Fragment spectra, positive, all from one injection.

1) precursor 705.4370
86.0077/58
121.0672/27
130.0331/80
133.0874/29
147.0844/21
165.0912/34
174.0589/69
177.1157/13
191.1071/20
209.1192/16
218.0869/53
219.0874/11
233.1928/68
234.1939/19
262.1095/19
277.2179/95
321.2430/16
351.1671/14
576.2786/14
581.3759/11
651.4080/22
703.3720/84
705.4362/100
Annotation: Losses from the precursor: 3 H2O to 651.4080. Low-mass fragments fit 133.0874 C6H13O3+. Often a marker: 133.0874 (polyethylene glycol unit); isomers are possible. No formula scored well. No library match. tR 7.3 min.

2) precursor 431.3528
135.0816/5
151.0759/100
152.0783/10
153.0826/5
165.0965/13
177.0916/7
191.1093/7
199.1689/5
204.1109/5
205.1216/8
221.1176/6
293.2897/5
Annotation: Ion C28H47O3+, likely [M+H]+ of C28H46O3; structure open. tR 7.4 min.
Annotated peaks: 135.0816 C9H11O+; 151.0759 C9H11O2+; 177.0916 C11H13O2+; 191.1093 C12H15O2+; 221.1176 C13H17O3+
Ranked candidates for C28H46O3 [M+H]+: Cc1c(O)cc2c(c1C)OC(C)(CCCC(C)CCCC(C)CCCC(C)C=O)CC2 (in silico) (0.08); Cc1c(O)cc2c(c1C)OC(C)(CCCC(C)CCCC(C)CCCC(C)C)CC2=O (0.04); Cc1c(O)cc2c(c1C)OC(C)(CCCC(C)CCCC(C)CCC1OC1(C)C)CC2 (in silico) (0.03); not listed (0.85)

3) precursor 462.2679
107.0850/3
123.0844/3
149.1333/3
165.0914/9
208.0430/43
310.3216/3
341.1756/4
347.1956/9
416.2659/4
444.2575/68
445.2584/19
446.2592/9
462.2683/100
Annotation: Formula candidates: C26H40NO4S+ 0.77. Top candidate: [M+H]+ of C26H39NO4S. If C26H40NO4S+: assigned ions: 444.2575 C26H38NO3S+, 416.2659 C25H38NO2S+, 341.1756 C21H25O4+, 208.0430 C10H10NO2S+, 165.0914 C10H13O2+, 149.1333 C11H17+. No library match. tR 7.5 min.

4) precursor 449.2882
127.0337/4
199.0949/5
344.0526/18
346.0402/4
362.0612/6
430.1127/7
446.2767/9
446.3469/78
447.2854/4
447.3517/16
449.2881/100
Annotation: Best ion formula, uncertain: C24H42NaO6+. Another ion of the same compound would help confirm this. tR 8.2 min.

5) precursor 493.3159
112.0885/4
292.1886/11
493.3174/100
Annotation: Tentatively CC(C)(C)CC(C)(C)c1ccc(OCCOCCOCCOCCOCCOCCO)cc1 (C26H46O7, [M+Na]+). Another ion of the same compound would help confirm this. tR 8.5 min.

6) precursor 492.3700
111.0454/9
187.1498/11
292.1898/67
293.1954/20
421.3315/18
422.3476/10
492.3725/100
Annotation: Best ion formula, uncertain: C27H51NNaO5+. A better scan would help confirm this. tR 8.5 min.
Annotated peaks: 111.0454 C6H7O2+; 187.1498 C14H19+; 292.1898 C15H27NNaO3+; 421.3315 C24H46NaO4+ (loss of C3H5NO); 492.3725 C27H51NNaO5+ precursor

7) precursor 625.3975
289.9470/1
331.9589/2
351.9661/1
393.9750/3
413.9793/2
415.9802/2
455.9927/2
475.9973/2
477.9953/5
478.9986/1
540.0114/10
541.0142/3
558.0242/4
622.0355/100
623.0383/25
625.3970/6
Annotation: Best ion formula, uncertain: C34H57O10+. The call may need more than this one scan. Much of the strong signal is not assigned to this ion. tR 8.7 min.

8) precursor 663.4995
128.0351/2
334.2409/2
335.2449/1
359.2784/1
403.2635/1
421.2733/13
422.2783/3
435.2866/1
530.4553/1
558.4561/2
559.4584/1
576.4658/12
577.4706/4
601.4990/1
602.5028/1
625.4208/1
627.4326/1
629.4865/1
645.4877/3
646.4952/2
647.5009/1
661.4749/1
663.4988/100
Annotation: Low-mass fragments fit 128.0351 C5H6NO3+. Formula candidates: C38H67N2O7+ 0.34. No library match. tR 9.8 min.

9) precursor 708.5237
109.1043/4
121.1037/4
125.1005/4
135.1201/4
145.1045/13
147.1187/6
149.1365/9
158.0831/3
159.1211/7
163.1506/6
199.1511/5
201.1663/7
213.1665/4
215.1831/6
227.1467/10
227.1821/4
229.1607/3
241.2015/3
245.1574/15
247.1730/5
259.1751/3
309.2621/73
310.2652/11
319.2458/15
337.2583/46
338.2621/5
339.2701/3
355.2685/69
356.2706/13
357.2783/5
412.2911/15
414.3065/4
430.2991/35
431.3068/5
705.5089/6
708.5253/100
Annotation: Best ion formula, uncertain: C42H71NNaO6+. Another ion of the same compound would help confirm this. tR 9.9 min.

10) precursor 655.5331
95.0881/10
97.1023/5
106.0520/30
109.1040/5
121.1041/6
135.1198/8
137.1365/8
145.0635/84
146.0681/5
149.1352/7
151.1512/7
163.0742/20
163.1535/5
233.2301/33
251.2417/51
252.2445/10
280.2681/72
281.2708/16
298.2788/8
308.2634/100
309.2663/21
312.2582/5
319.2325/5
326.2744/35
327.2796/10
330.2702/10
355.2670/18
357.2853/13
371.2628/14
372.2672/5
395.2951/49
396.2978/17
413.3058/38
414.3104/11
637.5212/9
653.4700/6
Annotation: Best ion formula, uncertain: C42H71O5+. A better scan would help confirm this. Much of the strong signal is not assigned to this ion. tR 10.0 min.

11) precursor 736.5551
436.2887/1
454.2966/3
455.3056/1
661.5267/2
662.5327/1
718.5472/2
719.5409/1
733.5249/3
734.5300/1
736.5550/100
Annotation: Ion C44H75NNaO6+, likely [M+Na]+ of C44H75NO6; structure open. Class: Steroids and steroid derivatives. tR 10.2 min.
Annotated peaks: 661.5267 C44H69O4+ (loss of H6NNaO2); 718.5472 C44H73NNaO5+ (loss of H2O); 736.5550 C44H75NNaO6+ precursor
Ranked candidates for C44H75NO6 [M+Na]+: CCCCCCCCC=CCCCCCCCC(=O)OC1CCC2(C)C(CCC3C2CC(O)C2(C)C(C(C)CCC(=O)NCC(=O)O)CCC32)C1 (in silico) (0.07); CCCCCCCCC=CCCCCCCCC(=O)OC1CCC2(C)C(C1)CC(O)C1C2CCC2(C)C(C(C)CCC(=O)NCC(=O)O)CCC12 (in silico) (0.05); CCCCCCCCC=CCCCCCCCC(=O)OC1CC2CC(O)CCC2(C)C2CCC3(C)C(C(C)CCC(=O)NCC(=O)O)CCC3C12 (in silico) (0.03); not listed (0.85)

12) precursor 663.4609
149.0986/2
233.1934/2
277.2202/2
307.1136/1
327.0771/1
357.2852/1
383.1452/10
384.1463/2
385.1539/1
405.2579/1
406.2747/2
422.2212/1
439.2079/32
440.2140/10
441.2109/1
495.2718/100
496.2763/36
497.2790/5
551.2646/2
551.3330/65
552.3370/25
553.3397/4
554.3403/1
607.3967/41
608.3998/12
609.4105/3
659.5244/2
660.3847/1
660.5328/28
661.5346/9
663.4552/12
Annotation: [M+H]+ of C42H63O4P, probably Tris(2,4-di-tert-butylphenyl)phosphate, CC(C)(C)c1ccc(OP(=O)(Oc2ccc(C(C)(C)C)cc2C(C)(C)C)Oc2ccc(C(C)(C)C)cc2C(C)(C)C)c(C(C)(C)C)c1. tR 10.9 min.
Annotated peaks: 383.1452 C22H24O4P+; 439.2079 C26H32O4P+; 495.2718 C30H40O4P+; 551.3330 C34H48O4P+; 607.3967 C38H56O4P+ (loss of C4H8); 663.4552 C42H64O4P+ precursor
Ranked candidates for C42H63O4P [M+H]+: Tris(2,4-di-tert-butylphenyl)phosphate, CC(C)(C)c1ccc(OP(=O)(Oc2ccc(C(C)(C)C)cc2C(C)(C)C)Oc2ccc(C(C)(C)C)cc2C(C)(C)C)c(C(C)(C)C)c1 (0.83); not listed (0.17)

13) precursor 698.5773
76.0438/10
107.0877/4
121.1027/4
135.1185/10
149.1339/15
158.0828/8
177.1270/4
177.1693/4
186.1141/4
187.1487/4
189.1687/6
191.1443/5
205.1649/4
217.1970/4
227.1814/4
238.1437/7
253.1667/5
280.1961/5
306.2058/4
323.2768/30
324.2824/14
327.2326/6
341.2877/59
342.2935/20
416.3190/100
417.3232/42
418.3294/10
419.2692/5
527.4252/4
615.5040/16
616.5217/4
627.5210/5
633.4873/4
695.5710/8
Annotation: Tentatively CCCCCCCCC=CCCCCCCCC(=O)OC1CCC2(C)C(CCC3C2CCC2(C)C(C(C)CCC(=O)NCC(=O)O)CCC32)C1 or a related isomer (C44H75NO5, [M+H]+). tR 11.0 min.
Annotated peaks: 121.1027 C9H13+; 135.1185 C10H15+; 149.1339 C11H17+; 158.0828 C7H12NO3+; 187.1487 C14H19+; 191.1443 C13H19O+; 217.1970 C16H25+; 227.1814 C17H23+; 323.2768 C24H35+; 327.2326 C22H31O2+; 341.2877 C24H37O+; 416.3190 C26H42NO3+; 615.5040 C39H67O5+ (loss of C5H9N); 627.5210 C44H67O2+ (loss of H9NO3)
Ranked candidates for C44H75NO5 [M+H]+: CCCCCCCCC=CCCCCCCCC(=O)OC1CCC2(C)C(CCC3C2CCC2(C)C(C(C)CCC(=O)NCC(=O)O)CCC32)C1 (0.63); not listed (0.37)

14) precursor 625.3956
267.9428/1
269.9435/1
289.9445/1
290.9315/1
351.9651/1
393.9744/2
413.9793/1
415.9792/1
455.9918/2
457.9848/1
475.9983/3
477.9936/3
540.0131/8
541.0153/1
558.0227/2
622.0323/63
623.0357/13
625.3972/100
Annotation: Best ion formula, uncertain: C32H58NaO10+. Another ion of the same compound would help confirm this. tR 11.1 min.

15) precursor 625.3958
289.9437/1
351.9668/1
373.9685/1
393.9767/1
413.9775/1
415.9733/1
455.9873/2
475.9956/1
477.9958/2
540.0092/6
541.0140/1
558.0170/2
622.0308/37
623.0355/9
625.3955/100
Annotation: Best ion formula, uncertain: C32H58NaO10+. Another ion of the same compound would help confirm this. tR 11.7 min.

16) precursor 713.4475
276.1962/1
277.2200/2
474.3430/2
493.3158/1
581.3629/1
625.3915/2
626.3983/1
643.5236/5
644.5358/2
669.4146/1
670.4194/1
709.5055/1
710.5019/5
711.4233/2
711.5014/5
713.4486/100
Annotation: Best ion formula, uncertain: C36H66NaO12+. Another ion of the same compound would help confirm this. tR 11.8 min.

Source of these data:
Organism or sample type: Homo sapiens
Instrument: maXis
Preparation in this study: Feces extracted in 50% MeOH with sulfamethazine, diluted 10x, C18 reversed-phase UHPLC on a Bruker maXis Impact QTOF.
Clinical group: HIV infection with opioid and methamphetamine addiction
Method: C18 RP-UHPLC, Bruker maXis Impact
Material: feces
Treatment: with buffer
Extract: 50% methanol
Project: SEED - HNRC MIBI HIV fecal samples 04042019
